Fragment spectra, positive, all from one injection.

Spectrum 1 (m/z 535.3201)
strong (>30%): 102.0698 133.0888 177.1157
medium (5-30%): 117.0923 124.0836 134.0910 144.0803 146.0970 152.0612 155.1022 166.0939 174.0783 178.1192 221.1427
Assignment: Fragments with one fitting formula: 146.0970 C10H12N+, 144.0803 C10H10N+. Eluted at 325 s.

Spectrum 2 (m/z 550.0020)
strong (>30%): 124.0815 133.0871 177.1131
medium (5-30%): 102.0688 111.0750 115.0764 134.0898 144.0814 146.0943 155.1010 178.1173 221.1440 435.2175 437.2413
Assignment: Fragments with one fitting formula: 144.0814 C10H10N+, 115.0764 C6H11O2+. Eluted at 330 s.

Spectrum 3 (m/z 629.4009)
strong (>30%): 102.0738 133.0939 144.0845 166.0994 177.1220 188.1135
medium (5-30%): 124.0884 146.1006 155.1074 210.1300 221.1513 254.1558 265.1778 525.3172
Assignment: Fragments with one fitting formula: 155.1074 C9H15O2+. Eluted at 336 s.

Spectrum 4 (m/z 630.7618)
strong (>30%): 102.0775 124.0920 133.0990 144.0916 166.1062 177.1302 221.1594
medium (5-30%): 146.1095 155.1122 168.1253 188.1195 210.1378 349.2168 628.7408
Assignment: Unassigned. Eluted at 337 s.

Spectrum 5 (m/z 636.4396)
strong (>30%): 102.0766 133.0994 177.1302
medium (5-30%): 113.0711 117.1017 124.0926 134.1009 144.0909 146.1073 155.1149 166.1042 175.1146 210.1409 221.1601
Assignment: Fragments with one fitting formula: 117.1017 C5H13N2O+, 113.0711 C5H9N2O+. Eluted at 338 s.

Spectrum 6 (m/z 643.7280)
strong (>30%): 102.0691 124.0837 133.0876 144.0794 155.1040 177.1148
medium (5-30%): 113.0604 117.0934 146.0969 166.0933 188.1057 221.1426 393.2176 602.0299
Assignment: Fragments with one fitting formula: 146.0969 C10H12N+, 113.0604 C6H9O2+. Eluted at 339 s.

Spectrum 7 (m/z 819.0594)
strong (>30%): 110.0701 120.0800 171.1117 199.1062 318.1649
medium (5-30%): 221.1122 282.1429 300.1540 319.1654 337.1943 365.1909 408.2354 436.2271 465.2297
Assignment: No confident match or formula. Eluted at 343 s.

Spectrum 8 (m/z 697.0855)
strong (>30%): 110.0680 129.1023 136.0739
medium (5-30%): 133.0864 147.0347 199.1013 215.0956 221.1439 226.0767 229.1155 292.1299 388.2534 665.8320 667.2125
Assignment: Unknown. Eluted at 346 s.

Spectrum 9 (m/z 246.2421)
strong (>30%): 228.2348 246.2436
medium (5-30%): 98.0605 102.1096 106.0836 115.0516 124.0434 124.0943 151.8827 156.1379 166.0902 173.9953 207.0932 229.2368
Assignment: Best ion formula, uncertain: C14H32NO2+. Eluted at 351 s.

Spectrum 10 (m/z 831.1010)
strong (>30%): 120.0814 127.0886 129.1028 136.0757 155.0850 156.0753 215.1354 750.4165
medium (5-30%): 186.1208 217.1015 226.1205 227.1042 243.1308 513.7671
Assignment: Fragments with one fitting formula: 155.0850 C12H11+, 120.0814 C8H10N+. Often a marker: 120.0814 (phenylalanine immonium); isomers are possible. Eluted at 352 s.

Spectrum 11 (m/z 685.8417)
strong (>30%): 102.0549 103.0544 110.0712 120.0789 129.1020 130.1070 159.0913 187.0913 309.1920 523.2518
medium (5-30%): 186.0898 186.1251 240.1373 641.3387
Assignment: Fragments with one fitting formula: 103.0544 C8H7+, 102.0549 C4H8NO2+. Eluted at 355 s.

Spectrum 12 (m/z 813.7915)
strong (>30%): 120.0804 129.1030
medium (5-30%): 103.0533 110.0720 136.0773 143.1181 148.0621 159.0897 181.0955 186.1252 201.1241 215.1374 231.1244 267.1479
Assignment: Fragments with one fitting formula: 120.0804 C8H10N+. Often a marker: 120.0804 (phenylalanine immonium); isomers are possible. Eluted at 356 s.

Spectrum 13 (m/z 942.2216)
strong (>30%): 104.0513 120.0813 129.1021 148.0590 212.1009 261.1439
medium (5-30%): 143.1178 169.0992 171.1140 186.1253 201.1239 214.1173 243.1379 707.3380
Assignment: Fragments with one fitting formula: 120.0813 C8H10N+. Often a marker: 120.0813 (phenylalanine immonium); isomers are possible. Eluted at 356 s.

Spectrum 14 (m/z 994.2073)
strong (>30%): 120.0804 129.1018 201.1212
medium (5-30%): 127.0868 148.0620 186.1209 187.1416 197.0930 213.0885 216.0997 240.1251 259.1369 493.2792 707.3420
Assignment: Fragments with one fitting formula: 120.0804 C8H10N+. Often a marker: 120.0804 (phenylalanine immonium); isomers are possible. Eluted at 356 s.

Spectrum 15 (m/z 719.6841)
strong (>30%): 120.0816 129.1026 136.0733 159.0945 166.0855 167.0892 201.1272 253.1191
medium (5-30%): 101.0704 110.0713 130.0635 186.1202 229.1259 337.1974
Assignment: Fragments with one fitting formula: 120.0816 C8H10N+, 101.0704 C4H9N2O+. Often a marker: 120.0816 (phenylalanine immonium); isomers are possible. Eluted at 358 s.

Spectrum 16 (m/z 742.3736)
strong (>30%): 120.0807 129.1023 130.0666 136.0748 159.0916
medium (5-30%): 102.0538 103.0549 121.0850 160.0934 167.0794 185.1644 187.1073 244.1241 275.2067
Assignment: Fragments with one fitting formula: 120.0807 C8H10N+, 103.0549 C8H7+, 102.0538 C4H8NO2+. Often a marker: 120.0807 (phenylalanine immonium); isomers are possible. Eluted at 358 s.

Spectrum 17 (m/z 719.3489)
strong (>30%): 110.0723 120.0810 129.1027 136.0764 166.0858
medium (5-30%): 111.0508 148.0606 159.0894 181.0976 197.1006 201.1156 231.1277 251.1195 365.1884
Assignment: Fragments with one fitting formula: 136.0764 C8H10NO+, 120.0810 C8H10N+. Often a marker: 136.0764 (tyrosine immonium), 120.0810 (phenylalanine immonium); isomers are possible. Eluted at 360 s.

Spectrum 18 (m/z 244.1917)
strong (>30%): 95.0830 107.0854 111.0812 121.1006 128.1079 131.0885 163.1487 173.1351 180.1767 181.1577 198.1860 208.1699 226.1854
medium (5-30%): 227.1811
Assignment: Best ion formula, uncertain: C13H26NO3+. Much of the strong signal is not assigned to this ion. Eluted at 361 s.

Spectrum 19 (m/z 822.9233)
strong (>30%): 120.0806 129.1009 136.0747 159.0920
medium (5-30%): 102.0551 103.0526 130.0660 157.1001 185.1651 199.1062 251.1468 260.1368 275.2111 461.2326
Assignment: Fragments with one fitting formula: 130.0660 C9H8N+, 120.0806 C8H10N+, 102.0551 C4H8NO2+. Often a marker: 130.0660 (indole methylene), 120.0806 (phenylalanine immonium); isomers are possible. Eluted at 363 s.

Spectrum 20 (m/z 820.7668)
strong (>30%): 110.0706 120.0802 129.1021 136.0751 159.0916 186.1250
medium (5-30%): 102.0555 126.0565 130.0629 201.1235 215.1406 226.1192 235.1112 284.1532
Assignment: Fragments with one fitting formula: 120.0802 C8H10N+, 102.0555 C4H8NO2+. Often a marker: 120.0802 (phenylalanine immonium); isomers are possible. Eluted at 366 s.

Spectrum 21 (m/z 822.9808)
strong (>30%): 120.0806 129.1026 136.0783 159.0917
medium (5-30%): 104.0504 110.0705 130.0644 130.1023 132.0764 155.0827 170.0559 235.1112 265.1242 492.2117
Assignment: Fragments with one fitting formula: 120.0806 C8H10N+, 104.0504 C7H6N+. Often a marker: 120.0806 (phenylalanine immonium); isomers are possible. Eluted at 367 s.

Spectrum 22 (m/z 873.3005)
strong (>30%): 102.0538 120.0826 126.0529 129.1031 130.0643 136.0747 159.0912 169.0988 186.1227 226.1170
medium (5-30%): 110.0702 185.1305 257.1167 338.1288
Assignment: Fragments with one fitting formula: 102.0538 C4H8NO2+. Eluted at 371 s.

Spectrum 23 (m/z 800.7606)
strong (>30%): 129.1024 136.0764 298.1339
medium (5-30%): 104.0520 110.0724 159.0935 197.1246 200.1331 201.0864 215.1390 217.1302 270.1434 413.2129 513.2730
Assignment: Fragments with one fitting formula: 136.0764 C8H10NO+. Often a marker: 136.0764 (tyrosine immonium); isomers are possible. Eluted at 372 s.

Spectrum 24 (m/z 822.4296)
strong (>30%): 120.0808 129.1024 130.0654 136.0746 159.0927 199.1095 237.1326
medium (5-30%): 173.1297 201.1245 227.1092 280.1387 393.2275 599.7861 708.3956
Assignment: Fragments with one fitting formula: 130.0654 C9H8N+, 120.0808 C8H10N+. Often a marker: 130.0654 (indole methylene), 120.0808 (phenylalanine immonium); isomers are possible. Eluted at 374 s.

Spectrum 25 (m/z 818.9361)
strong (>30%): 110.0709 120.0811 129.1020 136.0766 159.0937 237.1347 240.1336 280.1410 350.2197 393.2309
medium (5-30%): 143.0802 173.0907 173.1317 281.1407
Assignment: Fragments with one fitting formula: 120.0811 C8H10N+. Often a marker: 120.0811 (phenylalanine immonium); isomers are possible. Eluted at 376 s.

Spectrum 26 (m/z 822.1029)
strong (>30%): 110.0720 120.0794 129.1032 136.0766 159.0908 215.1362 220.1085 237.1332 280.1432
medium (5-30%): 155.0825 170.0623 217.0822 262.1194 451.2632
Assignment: Fragments with one fitting formula: 136.0766 C8H10NO+. Often a marker: 136.0766 (tyrosine immonium); isomers are possible. Eluted at 379 s.

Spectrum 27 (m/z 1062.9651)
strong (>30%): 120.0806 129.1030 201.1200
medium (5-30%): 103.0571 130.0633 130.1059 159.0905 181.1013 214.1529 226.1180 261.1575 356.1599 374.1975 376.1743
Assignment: Fragments with one fitting formula: 120.0806 C8H10N+. Often a marker: 120.0806 (phenylalanine immonium); isomers are possible. Eluted at 381 s.

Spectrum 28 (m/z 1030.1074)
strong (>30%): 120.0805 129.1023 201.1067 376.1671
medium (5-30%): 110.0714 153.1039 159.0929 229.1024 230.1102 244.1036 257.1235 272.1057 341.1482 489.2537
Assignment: Fragments with one fitting formula: 120.0805 C8H10N+. Often a marker: 120.0805 (phenylalanine immonium); isomers are possible. Eluted at 382 s.

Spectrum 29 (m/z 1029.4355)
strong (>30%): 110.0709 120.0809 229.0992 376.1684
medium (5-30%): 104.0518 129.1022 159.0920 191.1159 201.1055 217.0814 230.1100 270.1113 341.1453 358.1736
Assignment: Fragments with one fitting formula: 120.0809 C8H10N+. Often a marker: 120.0809 (phenylalanine immonium); isomers are possible. Eluted at 383 s.

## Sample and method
Source: Homo sapiens
Mass spectrometer: maXis
Method: aqueous extract, maXis
Material: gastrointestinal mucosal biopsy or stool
Project: Human dataset
Accession: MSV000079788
